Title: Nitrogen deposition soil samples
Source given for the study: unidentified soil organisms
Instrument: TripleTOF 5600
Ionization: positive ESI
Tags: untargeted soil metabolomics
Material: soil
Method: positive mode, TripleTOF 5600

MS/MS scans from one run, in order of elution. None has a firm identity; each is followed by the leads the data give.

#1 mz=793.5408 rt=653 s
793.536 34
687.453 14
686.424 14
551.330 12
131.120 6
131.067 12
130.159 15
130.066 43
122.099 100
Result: Small ions: 131.120 C6H15N2O+, 130.159 C8H20N+, 130.066 C9H8N+. Often a marker: 130.066 (indole methylene); isomers are possible. Formula: undetermined. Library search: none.

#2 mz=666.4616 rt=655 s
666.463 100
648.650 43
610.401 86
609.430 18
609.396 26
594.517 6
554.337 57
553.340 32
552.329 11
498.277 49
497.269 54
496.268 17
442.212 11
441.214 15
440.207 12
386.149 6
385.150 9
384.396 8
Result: Losses from the precursor: C4H8 to 610.401. Tentative formulas, best first: C34H68NO9S+ (83% of fragment height). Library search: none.

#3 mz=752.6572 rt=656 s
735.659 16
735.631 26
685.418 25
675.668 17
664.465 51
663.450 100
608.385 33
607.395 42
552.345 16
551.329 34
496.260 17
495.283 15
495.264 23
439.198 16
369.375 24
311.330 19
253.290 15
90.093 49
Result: Losses from the precursor: NH3 to 735.631. Small ions: 90.093 C4H12NO+. Formula: undetermined. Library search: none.
